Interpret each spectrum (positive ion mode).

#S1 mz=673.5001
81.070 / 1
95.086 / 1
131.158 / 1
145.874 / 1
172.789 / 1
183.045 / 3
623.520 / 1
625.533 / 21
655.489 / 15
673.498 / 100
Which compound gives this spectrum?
Tentative composition C43H70NaO2S+. Elutes at 11.5 min.
Peaks: 81.070 C6H9+; 95.086 C7H11+; 183.045 C7H12NaO2S+; 623.520 C43H68NaO+ (H2OS lost); 625.533 C43H70NaO+ (OS lost); 655.489 C43H68NaOS+ (H2O lost); 673.498 precursor

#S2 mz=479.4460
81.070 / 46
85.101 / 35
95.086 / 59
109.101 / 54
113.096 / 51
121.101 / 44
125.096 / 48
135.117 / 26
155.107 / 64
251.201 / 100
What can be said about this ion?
Tentative composition C31H59O3+. A better scan would help confirm this. Elutes at 11.5 min.
Peaks: 81.070 C6H9+; 85.101 C6H13+; 95.086 C7H11+; 109.101 C8H13+; 113.096 C7H13O+; 125.096 C8H13O+; 135.117 C10H15+; 155.107 C9H15O2+; 251.201 C16H27O2+

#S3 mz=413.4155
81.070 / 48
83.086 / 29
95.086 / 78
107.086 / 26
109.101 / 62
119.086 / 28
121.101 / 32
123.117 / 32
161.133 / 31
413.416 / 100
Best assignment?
Tentative composition C30H53+. Elutes at 11.5 min.
Peaks: 81.070 C6H9+; 83.086 C6H11+; 95.086 C7H11+; 107.086 C8H11+; 109.101 C8H13+; 119.086 C9H11+; 123.117 C9H15+; 161.133 C12H17+; 413.416 precursor

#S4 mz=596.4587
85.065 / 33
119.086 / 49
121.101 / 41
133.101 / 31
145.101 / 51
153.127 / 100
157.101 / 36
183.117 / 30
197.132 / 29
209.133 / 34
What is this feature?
Fragments with one fitting formula: 157.101 C12H13+, 153.127 C10H17O+, 145.101 C11H13+, 133.101 C10H13+, 119.086 C9H11+, 85.065 C5H9O+. Candidate ion formulas, none certain: C40H58N3O+ (score 0.27, explains 100%). Elutes at 11.6 min.

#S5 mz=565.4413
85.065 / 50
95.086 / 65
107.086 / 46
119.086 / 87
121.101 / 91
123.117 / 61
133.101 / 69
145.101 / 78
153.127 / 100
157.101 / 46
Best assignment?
Candidate ion formulas, none certain: C41H57O+ (score 0.84, explains 100%). If right, neutral C41H56O, [M+H]+. Assuming C41H57O+: peaks explained: 157.101 C12H13+, 153.127 C10H17O+, 145.101 C11H13+, 133.101 C10H13+, 123.117 C9H15+, 119.086 C9H11+, 107.086 C8H11+, 95.086 C7H11+, 85.065 C5H9O+. Elutes at 11.6 min.

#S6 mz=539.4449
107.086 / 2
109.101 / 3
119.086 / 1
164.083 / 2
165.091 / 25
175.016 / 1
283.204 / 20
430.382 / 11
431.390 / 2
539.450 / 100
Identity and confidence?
Fragments with one fitting formula: 119.086 C9H11+, 109.101 C8H13+, 107.086 C8H11+. Elutes at 11.6 min.

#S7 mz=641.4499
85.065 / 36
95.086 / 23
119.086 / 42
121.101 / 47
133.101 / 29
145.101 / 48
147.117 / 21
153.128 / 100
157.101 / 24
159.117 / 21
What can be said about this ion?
Fragments with one fitting formula: 159.117 C12H15+, 157.101 C12H13+, 153.128 C10H17O+, 147.117 C11H15+, 145.101 C11H13+, 133.101 C10H13+, 119.086 C9H11+, 95.086 C7H11+, 85.065 C5H9O+. Candidate ion formulas, none certain: C32H65O12+ (score 0.28, explains 100%). Elutes at 11.6 min.

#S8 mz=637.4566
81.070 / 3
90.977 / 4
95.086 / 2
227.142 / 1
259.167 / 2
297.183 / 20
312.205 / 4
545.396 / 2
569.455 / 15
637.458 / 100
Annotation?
C42H62NaO3+; most likely C42H62O3 as [M+Na]+. No structure assigned. Another ion of the same compound would help confirm this. Elutes at 11.6 min.
Peaks: 81.070 C6H9+; 95.086 C7H11+; 227.142 C14H20NaO+; 259.167 C15H24NaO2+; 297.183 C18H26NaO2+; 312.205 C19H29NaO2+•; 545.396 C35H54NaO3+ (C7H8 lost); 637.458 precursor

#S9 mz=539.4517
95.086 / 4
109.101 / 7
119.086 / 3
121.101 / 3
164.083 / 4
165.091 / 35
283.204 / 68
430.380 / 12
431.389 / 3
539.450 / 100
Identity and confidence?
Fragments with one fitting formula: 109.101 C8H13+, 95.086 C7H11+. Elutes at 11.6 min.

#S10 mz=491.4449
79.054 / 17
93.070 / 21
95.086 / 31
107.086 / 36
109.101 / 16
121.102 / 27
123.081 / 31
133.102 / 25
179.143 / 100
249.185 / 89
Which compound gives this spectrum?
Tentative composition C32H59O3+. A better scan would help confirm this. Elutes at 11.7 min.
Peaks: 79.054 C6H7+; 93.070 C7H9+; 95.086 C7H11+; 107.086 C8H11+; 109.101 C8H13+; 123.081 C8H11O+; 133.102 C10H13+; 179.143 C12H19O+; 249.185 C16H25O2+

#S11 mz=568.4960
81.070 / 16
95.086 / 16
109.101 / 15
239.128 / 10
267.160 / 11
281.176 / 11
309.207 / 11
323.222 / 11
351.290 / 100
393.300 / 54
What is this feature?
Tentative composition C34H66NO5+. Elutes at 11.7 min.
Peaks: 81.070 C6H9+; 95.086 C7H11+; 109.101 C8H13+; 239.128 C13H19O4+; 267.160 C15H23O4+; 281.176 C16H25O4+; 309.207 C18H29O4+; 351.290 C22H39O3+

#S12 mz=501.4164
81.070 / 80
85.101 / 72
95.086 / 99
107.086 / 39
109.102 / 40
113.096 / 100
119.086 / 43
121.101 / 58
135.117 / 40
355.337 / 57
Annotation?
Candidate ion formulas, none certain: C29H57O6+ (score 0.86, explains 92%). If right, neutral C29H56O6, [M+H]+. Assuming C29H57O6+: main product ions: 355.337 C26H43+, 135.117 C10H15+, 119.086 C9H11+, 113.096 C7H13O+, 109.102 C8H13+, 107.086 C8H11+, 95.086 C7H11+, 85.101 C6H13+, 81.070 C6H9+. Elutes at 11.7 min.

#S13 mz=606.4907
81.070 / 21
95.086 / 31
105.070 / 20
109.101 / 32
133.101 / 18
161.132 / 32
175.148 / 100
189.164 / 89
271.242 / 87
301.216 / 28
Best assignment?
Fragments with one fitting formula: 161.132 C12H17+, 133.101 C10H13+, 109.101 C8H13+, 105.070 C8H9+, 95.086 C7H11+, 81.070 C6H9+. Candidate ion formulas, none certain: C40H64NO3+ (score 0.46, explains 100%). Elutes at 11.7 min.

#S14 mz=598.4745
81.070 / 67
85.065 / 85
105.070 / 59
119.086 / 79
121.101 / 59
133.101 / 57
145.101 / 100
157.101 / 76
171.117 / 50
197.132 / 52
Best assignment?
Fragments with one fitting formula: 171.117 C13H15+, 157.101 C12H13+, 145.101 C11H13+, 133.101 C10H13+, 119.086 C9H11+, 105.070 C8H9+, 85.065 C5H9O+, 81.070 C6H9+. Candidate ion formulas, none certain: C38H65NO2P+ (score 0.08, explains 100%). Elutes at 11.7 min.

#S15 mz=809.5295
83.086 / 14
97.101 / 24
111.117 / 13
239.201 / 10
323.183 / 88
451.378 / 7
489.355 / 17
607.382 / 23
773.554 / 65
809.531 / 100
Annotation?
Precursor loses HCl to 773.554. Fragments with one fitting formula: 111.117 C8H15+, 97.101 C7H13+, 83.086 C6H11+. Elutes at 11.8 min.

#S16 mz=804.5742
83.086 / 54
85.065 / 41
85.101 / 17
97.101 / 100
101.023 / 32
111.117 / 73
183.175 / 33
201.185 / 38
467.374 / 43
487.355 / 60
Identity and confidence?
Fragments with one fitting formula: 111.117 C8H15+, 101.023 C4H5O3+, 97.101 C7H13+, 85.101 C6H13+, 85.065 C5H9O+, 83.086 C6H11+. Elutes at 11.8 min.

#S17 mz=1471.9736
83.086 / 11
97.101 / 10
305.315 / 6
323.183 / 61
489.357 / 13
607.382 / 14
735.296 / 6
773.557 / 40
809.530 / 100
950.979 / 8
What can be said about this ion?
Fragments with one fitting formula: 97.101 C7H13+, 83.086 C6H11+. Elutes at 11.8 min.

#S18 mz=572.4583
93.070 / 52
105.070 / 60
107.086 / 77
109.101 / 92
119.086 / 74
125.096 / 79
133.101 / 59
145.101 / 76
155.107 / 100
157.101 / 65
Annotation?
Fragments with one fitting formula: 157.101 C12H13+, 155.107 C9H15O2+, 145.101 C11H13+, 133.101 C10H13+, 125.096 C8H13O+, 119.086 C9H11+, 109.101 C8H13+, 107.086 C8H11+, 105.070 C8H9+, 93.070 C7H9+. Candidate ion formulas, none certain: C36H63NO2P+ (score 0.12, explains 100%). Elutes at 11.8 min.

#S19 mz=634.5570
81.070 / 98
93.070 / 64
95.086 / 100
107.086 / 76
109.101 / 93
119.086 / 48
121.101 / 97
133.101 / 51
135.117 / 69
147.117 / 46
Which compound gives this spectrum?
Candidate ion formulas, none certain: C43H72NO2+ (score 0.88, explains 100%). If right, neutral C43H68O2, [M+NH4]+. Assuming C43H72NO2+: fragments: 147.117 C11H15+, 135.117 C10H15+, 133.101 C10H13+, 119.086 C9H11+, 109.101 C8H13+, 107.086 C8H11+, 95.086 C7H11+, 93.070 C7H9+, 81.070 C6H9+. Elutes at 11.8 min.

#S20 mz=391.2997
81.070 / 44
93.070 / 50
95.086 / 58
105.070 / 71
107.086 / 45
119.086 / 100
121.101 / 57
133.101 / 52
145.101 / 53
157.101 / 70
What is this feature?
Candidate ion formulas, none certain: C28H39O+ (score 0.88, explains 100%). Assuming C28H39O+: fragments: 157.101 C12H13+, 145.101 C11H13+, 133.101 C10H13+, 119.086 C9H11+, 107.086 C8H11+, 105.070 C8H9+, 95.086 C7H11+, 93.070 C7H9+, 81.070 C6H9+. Elutes at 11.9 min.

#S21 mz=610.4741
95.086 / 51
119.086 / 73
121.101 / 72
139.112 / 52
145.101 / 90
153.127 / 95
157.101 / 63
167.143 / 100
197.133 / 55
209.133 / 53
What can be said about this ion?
Fragments with one fitting formula: 167.143 C11H19O+, 157.101 C12H13+, 153.127 C10H17O+, 145.101 C11H13+, 119.086 C9H11+, 95.086 C7H11+. Candidate ion formulas, none certain: C41H60N3O+ (score 0.24, explains 100%). Elutes at 12.0 min.

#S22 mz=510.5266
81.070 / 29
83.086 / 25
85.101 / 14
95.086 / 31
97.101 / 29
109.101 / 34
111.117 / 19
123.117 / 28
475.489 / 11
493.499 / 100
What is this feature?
Precursor loses NH3 to 493.499, H2O + NH3 to 475.489. Candidate ion formulas, none certain: C33H68NO2+ (score 0.86, explains 100%). Assuming C33H68NO2+: fragments: 493.499 C33H65O2+, 475.489 C33H63O+, 123.117 C9H15+, 111.117 C8H15+, 109.101 C8H13+, 97.101 C7H13+, 95.086 C7H11+, 85.101 C6H13+, 83.086 C6H11+, 81.070 C6H9+. Elutes at 12.0 min.

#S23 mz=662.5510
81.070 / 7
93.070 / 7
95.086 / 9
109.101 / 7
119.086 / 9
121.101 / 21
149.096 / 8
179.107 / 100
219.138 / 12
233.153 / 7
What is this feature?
Candidate ion formulas, none certain: C44H72NO3+ (score 0.66, explains 100%); C37H77NO6P+ (score 0.09, explains 100%). Assuming C44H72NO3+: assigned ions: 233.153 C15H21O2+, 219.138 C14H19O2+, 179.107 C11H15O2+, 149.096 C10H13O+, 119.086 C9H11+, 109.101 C8H13+, 95.086 C7H11+, 93.070 C7H9+, 81.070 C6H9+. Elutes at 12.0 min.

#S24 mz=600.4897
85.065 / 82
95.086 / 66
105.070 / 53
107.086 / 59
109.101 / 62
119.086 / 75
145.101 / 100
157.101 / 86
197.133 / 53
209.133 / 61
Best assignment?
Fragments with one fitting formula: 157.101 C12H13+, 145.101 C11H13+, 119.086 C9H11+, 109.101 C8H13+, 107.086 C8H11+, 105.070 C8H9+, 95.086 C7H11+, 85.065 C5H9O+. Candidate ion formulas, none certain: C40H62N3O+ (score 0.10, explains 100%). Elutes at 12.0 min.

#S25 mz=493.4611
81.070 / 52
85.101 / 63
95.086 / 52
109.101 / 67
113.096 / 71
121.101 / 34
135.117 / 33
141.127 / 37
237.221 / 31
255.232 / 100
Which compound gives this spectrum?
Candidate ion formulas, none certain: C32H61O3+ (score 0.88, explains 100%). Assuming C32H61O3+: main product ions: 255.232 C16H31O2+, 237.221 C16H29O+, 141.127 C9H17O+, 135.117 C10H15+, 113.096 C7H13O+, 109.101 C8H13+, 95.086 C7H11+, 85.101 C6H13+, 81.070 C6H9+. Elutes at 12.0 min.

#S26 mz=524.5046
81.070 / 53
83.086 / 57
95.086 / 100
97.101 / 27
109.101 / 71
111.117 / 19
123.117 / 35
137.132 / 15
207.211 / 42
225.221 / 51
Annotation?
Tentative composition C33H66NO3+. Elutes at 12.0 min.
Peaks: 81.070 C6H9+; 83.086 C6H11+; 95.086 C7H11+; 97.101 C7H13+; 109.101 C8H13+; 111.117 C8H15+; 123.117 C9H15+; 137.132 C10H17+; 207.211 C15H27+; 225.221 C15H29O+

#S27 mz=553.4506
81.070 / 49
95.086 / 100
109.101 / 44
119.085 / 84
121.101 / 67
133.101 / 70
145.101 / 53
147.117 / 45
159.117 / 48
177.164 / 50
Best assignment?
Fragments with one fitting formula: 159.117 C12H15+, 147.117 C11H15+, 145.101 C11H13+, 133.101 C10H13+, 119.085 C9H11+, 109.101 C8H13+, 95.086 C7H11+, 81.070 C6H9+. Elutes at 12.0 min.

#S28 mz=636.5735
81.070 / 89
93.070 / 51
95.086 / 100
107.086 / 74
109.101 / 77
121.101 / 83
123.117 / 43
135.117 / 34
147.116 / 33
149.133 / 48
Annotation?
C43H74NO2+; most likely C43H70O2 as [M+NH4]+. No structure assigned. Elutes at 12.1 min.
Peaks: 81.070 C6H9+; 93.070 C7H9+; 95.086 C7H11+; 107.086 C8H11+; 109.101 C8H13+; 123.117 C9H15+; 135.117 C10H15+; 147.116 C11H15+; 149.133 C11H17+

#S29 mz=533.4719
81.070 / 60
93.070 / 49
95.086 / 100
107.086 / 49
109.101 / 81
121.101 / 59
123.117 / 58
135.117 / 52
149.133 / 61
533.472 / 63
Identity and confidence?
Candidate ion formulas, none certain: C38H61O+ (score 0.86, explains 100%); C30H65N2O3S+ (score 0.09, explains 100%). Assuming C38H61O+: assigned ions: 149.133 C11H17+, 135.117 C10H15+, 123.117 C9H15+, 109.101 C8H13+, 107.086 C8H11+, 95.086 C7H11+, 93.070 C7H9+, 81.070 C6H9+. Elutes at 12.1 min.

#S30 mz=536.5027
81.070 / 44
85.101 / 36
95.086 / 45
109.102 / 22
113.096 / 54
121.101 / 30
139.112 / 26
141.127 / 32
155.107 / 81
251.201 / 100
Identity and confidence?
Candidate ion formulas, none certain: C34H66NO3+ (score 0.77, explains 100%). Assuming C34H66NO3+: main product ions: 251.201 C16H27O2+, 155.107 C9H15O2+, 141.127 C9H17O+, 139.112 C9H15O+, 113.096 C7H13O+, 109.102 C8H13+, 95.086 C7H11+, 85.101 C6H13+, 81.070 C6H9+. Elutes at 12.1 min.

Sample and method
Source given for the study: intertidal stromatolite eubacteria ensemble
Mass spectrometer: Q Exactive
Study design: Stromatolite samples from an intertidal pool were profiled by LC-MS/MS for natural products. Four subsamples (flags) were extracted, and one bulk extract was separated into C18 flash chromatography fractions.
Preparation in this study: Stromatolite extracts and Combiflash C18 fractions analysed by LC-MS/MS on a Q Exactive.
Sample: setting: intertidal pool
Dataset: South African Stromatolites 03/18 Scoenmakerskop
